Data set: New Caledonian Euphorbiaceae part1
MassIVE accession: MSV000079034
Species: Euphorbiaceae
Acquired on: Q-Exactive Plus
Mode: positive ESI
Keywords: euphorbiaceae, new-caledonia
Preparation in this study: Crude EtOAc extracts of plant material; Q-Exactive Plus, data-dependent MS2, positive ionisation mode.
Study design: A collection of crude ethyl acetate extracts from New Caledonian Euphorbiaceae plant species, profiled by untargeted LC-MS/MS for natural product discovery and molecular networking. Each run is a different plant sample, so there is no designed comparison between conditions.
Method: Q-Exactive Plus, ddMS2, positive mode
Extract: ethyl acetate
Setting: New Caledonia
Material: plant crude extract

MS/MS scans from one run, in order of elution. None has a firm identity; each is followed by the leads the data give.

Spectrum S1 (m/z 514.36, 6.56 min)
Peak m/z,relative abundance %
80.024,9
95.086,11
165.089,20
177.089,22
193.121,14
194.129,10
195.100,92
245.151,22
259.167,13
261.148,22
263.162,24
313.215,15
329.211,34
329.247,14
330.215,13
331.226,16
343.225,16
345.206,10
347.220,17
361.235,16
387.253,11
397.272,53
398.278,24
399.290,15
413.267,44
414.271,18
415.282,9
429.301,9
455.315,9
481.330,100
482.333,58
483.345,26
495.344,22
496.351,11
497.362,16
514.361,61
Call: Best ion formula, uncertain: C32H49O5+. What was isolated is the M+1 isotope of that ion.

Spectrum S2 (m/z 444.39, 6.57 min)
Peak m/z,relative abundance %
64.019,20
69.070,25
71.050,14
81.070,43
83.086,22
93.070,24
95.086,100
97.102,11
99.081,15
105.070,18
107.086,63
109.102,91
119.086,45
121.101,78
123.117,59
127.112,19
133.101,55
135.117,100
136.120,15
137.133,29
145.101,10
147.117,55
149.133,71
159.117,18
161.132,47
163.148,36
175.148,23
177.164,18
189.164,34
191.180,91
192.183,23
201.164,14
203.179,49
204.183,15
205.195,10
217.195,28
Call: Low-mass fragments fit 163.148 C12H19+, 161.132 C12H17+, 159.117 C12H15+, 149.133 C11H17+, 145.101 C11H13+, 137.133 C10H17+, 127.112 C8H15O+, 123.117 C9H15+, 119.086 C9H11+, 109.102 C8H13+, 107.086 C8H11+, 105.070 C8H9+, 99.081 C6H11O+, 97.102 C7H13+, 95.086 C7H11+, 93.070 C7H9+, 83.086 C6H11+, 81.070 C6H9+, 71.050 C4H7O+, 69.070 C5H9+, 64.019 C4H2N+. Formula: undetermined. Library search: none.

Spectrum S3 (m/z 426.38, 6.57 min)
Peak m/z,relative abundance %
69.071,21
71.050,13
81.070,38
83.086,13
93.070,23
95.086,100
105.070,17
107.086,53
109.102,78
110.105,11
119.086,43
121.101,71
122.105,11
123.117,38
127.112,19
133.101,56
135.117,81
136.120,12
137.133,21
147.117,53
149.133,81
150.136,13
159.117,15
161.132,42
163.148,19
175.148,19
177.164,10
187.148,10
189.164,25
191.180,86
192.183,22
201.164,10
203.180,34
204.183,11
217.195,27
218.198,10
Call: Best ion formula, uncertain: C30H49O+. What was isolated is the M+1 isotope of that ion. Estimated probability 0.76.

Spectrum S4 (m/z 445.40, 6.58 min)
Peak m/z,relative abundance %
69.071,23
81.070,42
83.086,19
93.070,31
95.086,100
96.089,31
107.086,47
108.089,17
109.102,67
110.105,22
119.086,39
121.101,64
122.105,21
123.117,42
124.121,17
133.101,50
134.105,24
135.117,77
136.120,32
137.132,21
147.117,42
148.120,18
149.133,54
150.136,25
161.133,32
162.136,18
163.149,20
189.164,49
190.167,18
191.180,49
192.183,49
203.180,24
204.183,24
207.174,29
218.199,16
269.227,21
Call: Low-mass fragments fit 163.149 C12H19+, 161.133 C12H17+, 149.133 C11H17+, 137.132 C10H17+, 123.117 C9H15+, 119.086 C9H11+, 109.102 C8H13+, 107.086 C8H11+, 95.086 C7H11+, 93.070 C7H9+, 83.086 C6H11+, 81.070 C6H9+, 69.071 C5H9+. Formula: undetermined. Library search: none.

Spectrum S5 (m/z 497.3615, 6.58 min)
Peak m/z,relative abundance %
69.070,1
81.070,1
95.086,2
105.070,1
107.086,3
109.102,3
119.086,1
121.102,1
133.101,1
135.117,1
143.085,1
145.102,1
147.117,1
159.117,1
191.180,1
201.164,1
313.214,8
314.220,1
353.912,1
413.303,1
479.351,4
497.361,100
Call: Low-mass fragments fit 159.117 C12H15+, 145.102 C11H13+, 143.085 C11H11+, 119.086 C9H11+, 109.102 C8H13+, 107.086 C8H11+, 105.070 C8H9+, 95.086 C7H11+, 81.070 C6H9+, 69.070 C5H9+. Formula: undetermined. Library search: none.

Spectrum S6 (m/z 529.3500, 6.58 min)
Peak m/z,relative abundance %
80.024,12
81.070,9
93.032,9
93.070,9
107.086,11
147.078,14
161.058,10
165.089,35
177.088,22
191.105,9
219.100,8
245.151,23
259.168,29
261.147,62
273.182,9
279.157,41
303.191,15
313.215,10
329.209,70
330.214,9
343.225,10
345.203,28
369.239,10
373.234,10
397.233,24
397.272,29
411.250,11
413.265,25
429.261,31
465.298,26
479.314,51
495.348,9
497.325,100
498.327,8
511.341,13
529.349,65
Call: Low-mass fragments fit 107.086 C8H11+, 93.070 C7H9+, 81.070 C6H9+, 80.024 C3H2N3+. Formula: undetermined. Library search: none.

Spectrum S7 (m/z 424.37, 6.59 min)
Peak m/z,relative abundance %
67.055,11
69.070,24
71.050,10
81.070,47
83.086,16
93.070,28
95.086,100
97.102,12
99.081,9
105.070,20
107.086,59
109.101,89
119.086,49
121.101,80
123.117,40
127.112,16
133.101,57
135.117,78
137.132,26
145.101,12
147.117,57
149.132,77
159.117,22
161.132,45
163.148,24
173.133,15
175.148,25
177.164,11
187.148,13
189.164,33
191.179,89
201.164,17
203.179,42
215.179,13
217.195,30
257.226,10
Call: Low-mass fragments fit 173.133 C13H17+, 163.148 C12H19+, 161.132 C12H17+, 159.117 C12H15+, 149.132 C11H17+, 145.101 C11H13+, 137.132 C10H17+, 127.112 C8H15O+, 123.117 C9H15+, 119.086 C9H11+, 109.101 C8H13+, 107.086 C8H11+, 105.070 C8H9+, 99.081 C6H11O+, 97.102 C7H13+, 95.086 C7H11+, 93.070 C7H9+, 83.086 C6H11+, 81.070 C6H9+, 71.050 C4H7O+, 69.070 C5H9+, 67.055 C5H7+. Formula: undetermined. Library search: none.

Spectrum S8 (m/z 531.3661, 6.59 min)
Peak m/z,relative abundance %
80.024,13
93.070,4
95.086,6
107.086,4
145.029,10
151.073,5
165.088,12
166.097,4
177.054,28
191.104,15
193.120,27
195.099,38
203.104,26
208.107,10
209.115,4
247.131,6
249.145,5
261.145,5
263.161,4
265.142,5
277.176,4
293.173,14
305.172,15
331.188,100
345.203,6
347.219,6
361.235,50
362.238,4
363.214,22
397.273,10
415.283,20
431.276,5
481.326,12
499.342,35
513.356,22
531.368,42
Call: Low-mass fragments fit 95.086 C7H11+, 80.024 C3H2N3+. Formula: undetermined. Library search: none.
